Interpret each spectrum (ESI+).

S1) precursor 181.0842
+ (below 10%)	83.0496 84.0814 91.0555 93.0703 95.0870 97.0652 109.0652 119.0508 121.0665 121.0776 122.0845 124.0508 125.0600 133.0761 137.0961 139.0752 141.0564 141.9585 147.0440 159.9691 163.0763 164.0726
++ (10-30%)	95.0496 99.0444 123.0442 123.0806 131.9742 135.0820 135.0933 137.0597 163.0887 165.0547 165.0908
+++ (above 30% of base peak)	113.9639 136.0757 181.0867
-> Small ions: 137.0961 C9H13O+, 125.0600 C7H9O2+, 123.0806 C8H11O+, 123.0442 C7H7O2+, 109.0652 C7H9O+, 99.0444 C5H7O2+, 97.0652 C6H9O+, 83.0496 C5H7O+. RT 1.1 min.

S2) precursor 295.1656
+ (below 10%)	84.0450 [C4H6NO+] 84.0813 85.0289 87.1002 88.0397 102.0554 110.0716 114.0920 121.0846 128.0706 129.1022 136.0758 [C8H10NO+] 164.0459 165.0547 165.0973 166.0862 [C9H12NO2+] 182.0810 [C9H12NO3+] 200.0768 218.0869 231.1129 276.1415 277.1175 295.1642 [precursor]
++ (10-30%)	120.0810 [C8H10N+]
+++ (above 30% of base peak)	86.0970 [C5H12N+] 164.0930
-> Likely H-Leu-Tyr-OH, CC(C)CC(N)C(=O)NC(Cc1ccc(O)cc1)C(=O)O or a close isomer (C15H22N2O4, [M+H]+). (p = 0.85). RT 1.1 min.
Structure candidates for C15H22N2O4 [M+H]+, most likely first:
Ile-Tyr, CCC(C)C(N)C(=O)NC(Cc1ccc(O)cc1)C(=O)O 0.27
H-Leu-Tyr-OH, CC(C)CC(N)C(=O)NC(Cc1ccc(O)cc1)C(=O)O 0.11
other 0.62

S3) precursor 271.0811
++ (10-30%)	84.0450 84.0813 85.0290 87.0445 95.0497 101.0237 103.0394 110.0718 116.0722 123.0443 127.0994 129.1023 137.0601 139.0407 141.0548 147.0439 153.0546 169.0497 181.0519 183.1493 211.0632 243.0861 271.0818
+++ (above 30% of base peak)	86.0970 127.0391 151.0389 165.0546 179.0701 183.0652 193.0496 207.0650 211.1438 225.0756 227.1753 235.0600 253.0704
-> Losses from the precursor: H2O to 253.0704, 2 H2O to 235.0600, CH2O2 to 225.0756, CH2O2 + H2O to 207.0650. Small ions: 141.0548 C7H9O3+, 127.0391 C6H7O3+, 123.0443 C7H7O2+, 103.0394 C4H7O3+, 101.0237 C4H5O3+, 95.0497 C6H7O+, 87.0445 C4H7O2+, 85.0290 C4H5O2+, 84.0813 C5H10N+, 84.0450 C4H6NO+. Possible markers: 84.0813 (lysine or pipecolate immonium), 84.0450 (glutamate or glutamine fragment). RT 0.9 min.

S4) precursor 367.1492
+ (below 10%)	85.0290 [C4H5O2+] 86.0969 [C5H12N+] 120.0808 [C8H10N+] 129.1022 [C6H13N2O+] 131.0338 [C5H7O4+] 168.0808 [C12H10N+] 170.0598 [C11H8NO+] 205.0970 [C11H13N2O2+] 217.0968 [C12H13N2O2+] 230.0803 [C13H12NO3+] 240.1020 [C15H14NO2+] 254.0808 [C15H12NO3+] 259.1146 271.1074 [C15H15N2O3+ (C2H8O4 lost)] 296.0907 [C17H14NO4+ (H9NO3 lost)] 333.1150
++ (10-30%)	130.0652 [C9H8N+] 132.0808 [C9H10N+] 156.0807 [C11H10N+] 183.0917 [C12H11N2+] 189.0739 202.0863 [C12H12NO2+] 218.0659 [C8H12NO6+] 230.1004 258.1123 [C15H16NO3+] 276.1228 [C15H18NO4+ (C2H5NO3 lost)] 303.1335 [C16H19N2O4+ (CH2O2 + H2O lost)] 331.1288 [C17H19N2O5+ (2 H2O lost)] 350.1416 367.1481 [precursor]
+++ (above 30% of base peak)	144.0807 [C10H10N+] 146.0600 [C9H8NO+] 188.0705 [C11H10NO2+] 229.0970 [C13H13N2O2+] 332.1108 349.1391 [C17H21N2O6+ (H2O lost)]
-> Likely 1-beta-D-Glucopyranosyl-L-tryptophan, NC(Cc1cn(C2OC(CO)C(O)C(O)C2O)c2ccccc12)C(=O)O or a close isomer (C17H22N2O7, [M+H]+). (p = 0.85). RT 1.1 min.
Structure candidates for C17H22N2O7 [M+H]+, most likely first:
Tryptophan 2-C-mannoside, NC(Cc1c(C2OC(CO)C(O)C(O)C2O)[nH]c2ccccc12)C(=O)O 0.30
1-beta-D-Glucopyranosyl-L-tryptophan, NC(Cc1cn(C2OC(CO)C(O)C(O)C2O)c2ccccc12)C(=O)O 0.22
O=C(O)C1Cc2c([nH]c3ccccc23)C(C(O)C(O)C(O)C(O)CO)N1 0.03
other 0.45

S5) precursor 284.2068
+ (below 10%)	84.0450 84.0813 86.0970 90.0635 105.0702 107.0705 110.0716 116.0707 118.0865 120.0811 127.0867 129.1022 134.0891 151.0964 [C6H15O4+] 155.0815 166.0614 171.0854 177.1121 178.1159 183.1131 195.1227 206.0696 212.1182 241.1541 257.1397 266.1385 284.2081 [precursor]
++ (10-30%)	152.0567 240.1525
+++ (above 30% of base peak)	89.0602 [C4H9O2+] 133.0860 239.1488 [C10H23O6+ (C2H7N lost)]
-> Tentatively 3,6,9,12,15-Pentaoxaheptadecan-1-ol, CCOCCOCCOCCOCCOCCO (C12H26O6, [M+NH4]+). Class: Organooxygen compounds. (p = 0.53). RT 0.9 min.
Structure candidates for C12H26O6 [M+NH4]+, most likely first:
3,6,9,12,15-Pentaoxaheptadecan-1-ol, CCOCCOCCOCCOCCOCCO 0.53
other 0.47

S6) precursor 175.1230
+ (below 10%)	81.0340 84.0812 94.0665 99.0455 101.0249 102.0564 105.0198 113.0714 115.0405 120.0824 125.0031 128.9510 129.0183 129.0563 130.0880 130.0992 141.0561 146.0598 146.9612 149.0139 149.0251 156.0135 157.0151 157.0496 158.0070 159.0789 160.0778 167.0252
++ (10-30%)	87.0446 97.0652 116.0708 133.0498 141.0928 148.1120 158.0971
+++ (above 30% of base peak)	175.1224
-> Ion formula probably C11H15N2+. Possibly formed in the source. RT 0.9 min.

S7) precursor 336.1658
+ (below 10%)	101.0723
++ (10-30%)	81.0349 84.0458 84.0814 [C5H10N+] 88.0407 110.0716 111.0456 116.0710 [C5H10NO2+] 127.0408 [C9H5N+•] 127.0517 129.1039 130.0498 [C5H8NO3+] 132.1036 138.0568 155.0472 172.0719 177.1048 184.0632 185.0702 212.1277 [C11H18NO3+] 217.1011 225.1271 273.1569 274.1225 290.1642 301.1526 [C14H23NO6+•]
+++ (above 30% of base peak)	86.0970 [C5H12N+] 120.0811 [C8H10N+] 125.0472 [C6H7NO2+•] 194.1175 [C11H16NO2+] 206.0924 240.1226 [C12H18NO4+ (C2H8O4 lost)] 272.1494 [C13H22NO5+ (CH2O2 + H2O lost)] 300.1439 [C14H22NO6+ (2 H2O lost)] 318.1547 [C14H24NO7+ (H2O lost)] 319.1685
-> Likely formula C14H25NO8 ([M+H]+, ion C14H26NO8+). (p = 0.77). RT 0.9 min.

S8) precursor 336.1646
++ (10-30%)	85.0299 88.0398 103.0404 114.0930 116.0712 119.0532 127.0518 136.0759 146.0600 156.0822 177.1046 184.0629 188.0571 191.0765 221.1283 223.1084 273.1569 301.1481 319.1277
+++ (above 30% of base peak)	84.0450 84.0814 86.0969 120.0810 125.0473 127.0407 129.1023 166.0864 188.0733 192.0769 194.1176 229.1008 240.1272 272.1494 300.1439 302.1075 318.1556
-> Ion formula probably C14H26NO8+. RT 1.1 min.

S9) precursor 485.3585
+ (below 10%)	84.0459 97.0289 [C5H5O2+] 101.0714 [C4H9N2O+] 109.0301 110.0727 116.0709 [C5H10NO2+] 123.1184 128.1087 129.0676 130.0502 [C5H8NO3+] 163.0624 185.1733 196.1442 197.1314 199.1099 200.1426 [C14H18N+] 202.1104 [C12H14N2O+•] 214.1585 [C15H20N+] 227.1062 [C15H15O2+] 240.1009 [C15H14NO2+] 244.1055 245.1327 316.1915 385.2704 [C20H37N2O5+]
++ (10-30%)	84.0814 [C5H10N+] 86.0970 [C5H12N+] 127.0392 [C6H7O3+] 129.1023 [C6H13N2O+] 145.0496 [C6H9O4+] 147.0765 [C5H11N2O3+] 302.1961 [C15H28NO5+]
+++ (above 30% of base peak)	85.0289 [C4H5O2+] 102.0917 [C5H12NO+] 184.1695 [C11H22NO+] 244.1290 485.3580 [precursor]
-> Likely formula C26H48N2O6 ([M+H]+, ion C26H49N2O6+). (p = 0.77). RT 0.9 min.
Structure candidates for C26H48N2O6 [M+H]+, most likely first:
CC1(C)CC(OC(=O)CCC(=O)OC2CC(C)(C)N(CCO)C(C)(C)C2)CC(C)(C)N1CCO 0.13
CCON1C(C)(C)CC(OC(=O)CCC(=O)OC2CC(C)(C)N(OCC)C(C)(C)C2)CC1(C)C 0.03
other 0.84

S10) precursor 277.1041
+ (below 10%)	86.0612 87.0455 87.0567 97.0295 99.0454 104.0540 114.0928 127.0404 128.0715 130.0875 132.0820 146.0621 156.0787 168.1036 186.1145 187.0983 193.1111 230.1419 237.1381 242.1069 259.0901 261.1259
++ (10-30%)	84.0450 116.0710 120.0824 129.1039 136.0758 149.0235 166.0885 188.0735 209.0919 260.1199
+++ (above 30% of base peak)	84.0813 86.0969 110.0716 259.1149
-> Small ions: 116.0710 C5H10NO2+, 86.0969 C5H12N+, 84.0813 C5H10N+, 84.0450 C4H6NO+. Possible markers: 86.0969 (leucine or isoleucine immonium), 84.0813 (lysine or pipecolate immonium), 84.0450 (glutamate or glutamine fragment). RT 1.0 min.

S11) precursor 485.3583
+ (below 10%)	84.0450 [C4H6NO+] 97.0299 101.0714 [C4H9N2O+] 103.0950 116.0721 123.1185 127.0393 [C6H7O3+] 128.1071 [C7H14NO+] 129.0675 129.1024 [C6H13N2O+] 130.0499 [C5H8NO3+] 145.0496 [C6H9O4+] 185.1731 188.0706 [C11H10NO2+] 196.1448 197.1313 199.1107 202.1074 [C9H16NO4+] 214.1552 224.1423 226.1227 [C15H16NO+] 227.1023 [C10H15N2O4+] 242.1499 244.1054 316.1869
++ (10-30%)	84.0813 [C5H10N+] 85.0290 [C4H5O2+] 86.0969 [C5H12N+] 147.0764 [C5H11N2O3+] 245.1326 302.1956 [C15H28NO5+] 385.2697 [C20H37N2O5+]
+++ (above 30% of base peak)	102.0917 [C5H12NO+] 184.1695 [C11H22NO+] 244.1289 485.3582 [precursor]
-> Likely formula C26H48N2O6 ([M+H]+, ion C26H49N2O6+). (p = 0.77). RT 1.0 min.
Structure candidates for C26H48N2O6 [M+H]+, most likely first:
CC1(C)CC(OC(=O)CCC(=O)OC2CC(C)(C)N(CCO)C(C)(C)C2)CC(C)(C)N1CCO 0.13
CCON1C(C)(C)CC(OC(=O)CCC(=O)OC2CC(C)(C)N(OCC)C(C)(C)C2)CC1(C)C 0.03
other 0.84

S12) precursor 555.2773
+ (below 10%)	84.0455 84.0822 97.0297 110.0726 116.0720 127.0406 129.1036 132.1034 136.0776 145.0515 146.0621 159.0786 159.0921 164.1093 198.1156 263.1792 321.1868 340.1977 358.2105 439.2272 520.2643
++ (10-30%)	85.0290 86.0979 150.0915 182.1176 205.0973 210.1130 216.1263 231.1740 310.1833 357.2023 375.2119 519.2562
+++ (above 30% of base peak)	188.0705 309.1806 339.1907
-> Losses from the precursor: 2 H2O to 519.2562, C12H20O10 to 231.1740. Small ions: 159.0921 C10H11N2+, 150.0915 C9H12NO+, 85.0290 C4H5O2+. RT 1.2 min.

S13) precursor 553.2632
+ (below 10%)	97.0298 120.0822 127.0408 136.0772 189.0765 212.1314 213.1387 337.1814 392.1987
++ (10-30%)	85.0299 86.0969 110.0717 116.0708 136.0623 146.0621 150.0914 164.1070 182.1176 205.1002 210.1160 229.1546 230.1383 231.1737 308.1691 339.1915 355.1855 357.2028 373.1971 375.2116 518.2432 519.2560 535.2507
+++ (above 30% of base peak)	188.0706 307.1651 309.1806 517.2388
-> Small ions: 150.0914 C9H12NO+, 116.0708 C5H10NO2+, 86.0969 C5H12N+. Possible markers: 86.0969 (leucine or isoleucine immonium). RT 1.1 min.

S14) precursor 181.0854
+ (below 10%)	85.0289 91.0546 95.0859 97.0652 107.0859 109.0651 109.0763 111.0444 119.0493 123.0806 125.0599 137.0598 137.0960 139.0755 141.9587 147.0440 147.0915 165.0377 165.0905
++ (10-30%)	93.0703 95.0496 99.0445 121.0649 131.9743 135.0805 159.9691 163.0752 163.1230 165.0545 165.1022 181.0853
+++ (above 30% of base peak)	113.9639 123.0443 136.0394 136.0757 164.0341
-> Ion formula C10H13O3+; adduct and structure open. Much of the strong signal is not assigned to this ion. RT 0.9 min.

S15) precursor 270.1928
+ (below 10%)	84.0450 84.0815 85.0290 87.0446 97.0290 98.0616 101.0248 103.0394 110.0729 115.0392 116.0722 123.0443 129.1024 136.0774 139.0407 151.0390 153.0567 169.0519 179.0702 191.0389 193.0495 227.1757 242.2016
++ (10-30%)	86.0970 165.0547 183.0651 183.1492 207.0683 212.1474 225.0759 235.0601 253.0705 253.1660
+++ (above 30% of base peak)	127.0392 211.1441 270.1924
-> Losses from the precursor: NH3 to 253.1660. Small ions: 129.1024 C6H13N2O+, 86.0970 C5H12N+, 84.0815 C5H10N+. Possible markers: 86.0970 (leucine or isoleucine immonium). RT 0.9 min.

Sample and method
Source given for the study: environmental samples
Mass spectrometer: Q-Exactive
Preparation in this study: Swabs of environmental surfaces, extracted and analysed by untargeted LC-MS/MS on a Q-Exactive.
This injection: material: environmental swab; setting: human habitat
Title: MS Human Habitat Group 2
Repository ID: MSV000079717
